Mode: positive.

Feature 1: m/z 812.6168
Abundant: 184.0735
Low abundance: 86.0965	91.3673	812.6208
Ion C46H87NO8P+, likely [M+H]+ of C46H86NO8P; structure open. (p = 0.89).
Peak assignments: 184.0735: C5H15NO4P+; 812.6208: C46H87NO8P+ precursor

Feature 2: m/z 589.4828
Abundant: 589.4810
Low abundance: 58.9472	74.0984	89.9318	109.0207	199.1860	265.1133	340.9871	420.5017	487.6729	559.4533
Ion formula probably C35H66NaO5+. This ion alone may not settle the call.

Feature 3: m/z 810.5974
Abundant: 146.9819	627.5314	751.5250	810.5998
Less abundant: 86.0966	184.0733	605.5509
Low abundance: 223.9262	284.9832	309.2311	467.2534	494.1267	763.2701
Likely the lipid PC 36:1 (C44H86NO8P, [M+Na]+). This ion alone may not settle the call. (p = 0.84).
Peak assignments: 86.0966: C5H12N+; 146.9819: C2H5NaO4P+; 467.2534: C23H41NaO6P+; 627.5314: C39H72NaO4+; 751.5250: C41H77NaO8P+ (C3H9N lost); 810.5998: C44H86NNaO8P+ precursor

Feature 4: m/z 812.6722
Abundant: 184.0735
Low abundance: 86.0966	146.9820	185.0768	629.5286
Likely the lipid SM 42:3;O2 (C47H91N2O6P, [M+H]+). The selected precursor is its M+1 isotope peak. (p = 0.88).

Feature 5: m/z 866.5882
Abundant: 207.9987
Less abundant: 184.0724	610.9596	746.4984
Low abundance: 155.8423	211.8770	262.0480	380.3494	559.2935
Likely the lipid PS 40:2 (C46H86NO10P, [M+Na]+). (p = 0.88).
Peak assignments: 184.0724: C9H12O4+•; 207.9987: C3H8NNaO6P+; 380.3494: C22H47NNaO2+

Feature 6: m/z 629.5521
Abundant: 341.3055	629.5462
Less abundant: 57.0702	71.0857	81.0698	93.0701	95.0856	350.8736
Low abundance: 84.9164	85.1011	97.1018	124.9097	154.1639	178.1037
Ion formula probably C41H73O4+.
Peak assignments: 57.0702: C4H9+; 71.0857: C5H11+; 81.0698: C6H9+; 85.1011: C6H13+; 93.0701: C7H9+; 95.0856: C7H11+; 97.1018: C7H13+; 341.3055: C21H41O3+; 629.5462: C41H73O4+ precursor

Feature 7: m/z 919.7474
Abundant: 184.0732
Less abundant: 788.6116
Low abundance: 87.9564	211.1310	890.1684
Likely the lipid PS O-45:1 (C51H100NO9P, [M+NH4]+). (p = 0.71).
Peak assignments: 184.0732: C5H15NO4P+

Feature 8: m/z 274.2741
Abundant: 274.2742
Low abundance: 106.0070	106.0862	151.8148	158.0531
The ion is C16H36NO2+.

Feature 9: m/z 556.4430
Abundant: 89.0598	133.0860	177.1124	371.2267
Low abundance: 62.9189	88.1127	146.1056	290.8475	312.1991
Likely Octaethylene glycol monododecyl ether, CCCCCCCCCCCCOCCOCCOCCOCCOCCOCCOCCOCCO or a close isomer (C28H58O9, [M+NH4]+). (p = 0.75).
Peak assignments: 89.0598: C4H9O2+; 133.0860: C6H13O3+; 177.1124: C8H17O4+; 371.2267: C16H35O9+
Ranked candidates for C28H58O9 [M+NH4]+: Octaethylene glycol monododecyl ether, CCCCCCCCCCCCOCCOCCOCCOCCOCCOCCOCCOCCO 0.75; other 0.25

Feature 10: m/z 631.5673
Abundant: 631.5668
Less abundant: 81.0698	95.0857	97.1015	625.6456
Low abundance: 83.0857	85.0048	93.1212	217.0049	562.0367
Ion formula probably C41H75O4+. (p = 0.81).
Peak assignments: 81.0698: C6H9+; 83.0857: C6H11+; 95.0857: C7H11+; 97.1015: C7H13+; 631.5668: C41H75O4+ precursor

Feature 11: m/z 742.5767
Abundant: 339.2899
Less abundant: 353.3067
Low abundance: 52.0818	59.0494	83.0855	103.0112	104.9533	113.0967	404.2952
Ion formula probably C42H81NO7P+. (p = 0.83).
Peak assignments: 59.0494: C3H7O+; 83.0855: C6H11+; 113.0967: C7H13O+; 339.2899: C21H39O3+; 353.3067: C22H41O3+; 404.2952: C28H38NO+

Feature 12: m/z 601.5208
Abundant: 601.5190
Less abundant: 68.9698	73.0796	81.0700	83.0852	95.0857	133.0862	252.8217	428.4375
Ion formula probably C39H69O4+.
Peak assignments: 81.0700: C6H9+; 83.0852: C6H11+; 95.0857: C7H11+; 428.4375: C31H56+•; 601.5190: C39H69O4+ precursor

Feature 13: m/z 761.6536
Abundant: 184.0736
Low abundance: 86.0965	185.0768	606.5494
Ion C43H90N2O6P+, likely [M+H]+ of C43H89N2O6P; structure open. (p = 0.88).
Peak assignments: 184.0736: C5H15NO4P+

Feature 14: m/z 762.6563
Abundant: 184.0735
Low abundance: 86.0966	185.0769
Likely the lipid SM 38:0;O2 (C43H89N2O6P, [M+H]+). The selected precursor is its M+1 isotope peak. (p = 0.79).

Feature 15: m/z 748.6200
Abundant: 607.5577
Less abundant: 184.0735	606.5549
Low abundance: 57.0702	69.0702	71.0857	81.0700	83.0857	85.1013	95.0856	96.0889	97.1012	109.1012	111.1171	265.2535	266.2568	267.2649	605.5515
Ion C42H87NO7P+, likely [M+H]+ of C42H86NO7P; structure open. (p = 0.91).
Peak assignments: 95.0856: C7H11+; 184.0735: C5H15NO4P+; 605.5515: C39H73O4+

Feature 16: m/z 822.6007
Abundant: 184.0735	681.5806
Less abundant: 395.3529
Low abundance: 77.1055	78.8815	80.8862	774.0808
Ion formula probably C47H85NO8P+. (p = 0.90).
Peak assignments: 184.0735: C5H15NO4P+; 395.3529: C25H47O3+

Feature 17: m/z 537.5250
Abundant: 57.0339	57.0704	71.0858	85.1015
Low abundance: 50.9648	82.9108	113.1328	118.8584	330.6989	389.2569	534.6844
Ion formula probably C35H69O3+. (p = 0.60).
Peak assignments: 57.0339: C3H5O+; 57.0704: C4H9+; 71.0858: C5H11+; 85.1015: C6H13+; 113.1328: C8H17+

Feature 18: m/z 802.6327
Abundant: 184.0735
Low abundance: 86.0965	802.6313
[M+H]+ of PC 37:1, C45H88NO8P. (p = 1.00).
Peak assignments: 184.0735: C5H15NO4P+; 802.6313: C45H89NO8P+ precursor

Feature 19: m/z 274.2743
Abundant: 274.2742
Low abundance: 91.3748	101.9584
The ion is C16H36NO2+. A better scan would help confirm this.

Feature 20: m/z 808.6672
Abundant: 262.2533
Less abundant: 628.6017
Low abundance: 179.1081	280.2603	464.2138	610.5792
Tentatively the lipid HexCer 42:3;O2 (C48H89NO8, [M+H]+). (p = 0.65).
Peak assignments: 262.2533: C18H32N+; 610.5792: C38H76NO4+; 628.6017: C42H78NO2+

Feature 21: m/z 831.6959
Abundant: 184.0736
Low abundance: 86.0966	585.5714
Ion formula probably C47H96N2O7P+. (p = 0.90).
Peak assignments: 184.0736: C5H15NO4P+

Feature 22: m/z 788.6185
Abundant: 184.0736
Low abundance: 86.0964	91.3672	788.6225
[M+H]+ of PC 36:1, C44H86NO8P. (p = 0.97).
Peak assignments: 184.0736: C5H15NO4P+; 788.6225: C44H87NO8P+ precursor

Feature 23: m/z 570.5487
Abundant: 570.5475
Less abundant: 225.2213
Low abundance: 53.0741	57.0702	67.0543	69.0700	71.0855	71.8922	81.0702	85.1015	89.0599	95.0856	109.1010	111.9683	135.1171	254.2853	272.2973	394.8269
Tentative formulas, best first: C35H72NO4+ (score 0.31, explains 74%). Low-mass fragments fit 135.1171 C10H15+, 109.1010 C8H13+, 95.0856 C7H11+, 89.0599 C4H9O2+, 85.1015 C6H13+, 81.0702 C6H9+, 71.0855 C5H11+, 69.0700 C5H9+, 67.0543 C5H7+, 57.0702 C4H9+.

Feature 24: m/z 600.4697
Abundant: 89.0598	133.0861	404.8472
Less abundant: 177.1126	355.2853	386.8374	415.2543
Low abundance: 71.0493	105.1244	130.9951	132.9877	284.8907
Likely Polidocanol, CCCCCCCCCCCCOCCOCCOCCOCCOCCOCCOCCOCCOCCO or a close isomer (C30H62O10, [M+NH4]+). Likely class: Organooxygen compounds. (p = 0.87).
Peak assignments: 71.0493: C4H7O+; 89.0598: C4H9O2+; 133.0861: C6H13O3+; 177.1126: C8H17O4+; 415.2543: C18H39O10+
Ranked candidates for C30H62O10 [M+NH4]+: Polidocanol, CCCCCCCCCCCCOCCOCCOCCOCCOCCOCCOCCOCCOCCO 0.87; other 0.13

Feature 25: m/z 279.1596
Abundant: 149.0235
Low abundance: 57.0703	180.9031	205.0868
Ion C16H23O4+, likely [M+H]+ of C16H22O4; structure open. Likely class: Benzene and substituted derivatives. (p = 0.83).
Peak assignments: 149.0235: C8H5O3+
Ranked candidates for C16H22O4 [M+H]+: Dibutyl phthalate, CCCCOC(=O)c1ccccc1C(=O)OCCCC 0.37; Octyl hydrogen phthalate, CCCCCCCCOC(=O)c1ccccc1C(=O)O 0.09; Butyl isobutyl phthalate, CCCCOC(=O)c1ccccc1C(=O)OCC(C)C 0.06; Diisobutyl phthalate, CC(C)COC(=O)c1ccccc1C(=O)OCC(C)C 0.04; other 0.44

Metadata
Source: Homo sapiens
Acquired on: Thermo Q Exactive Orbitrap
Study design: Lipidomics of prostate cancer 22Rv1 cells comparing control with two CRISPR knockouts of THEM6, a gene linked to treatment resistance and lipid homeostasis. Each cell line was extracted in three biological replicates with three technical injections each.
Extract: butanol-methanol 1:1
Genotype: wild type control
Material: prostate cancer cells
Strain: 22Rv1
Sample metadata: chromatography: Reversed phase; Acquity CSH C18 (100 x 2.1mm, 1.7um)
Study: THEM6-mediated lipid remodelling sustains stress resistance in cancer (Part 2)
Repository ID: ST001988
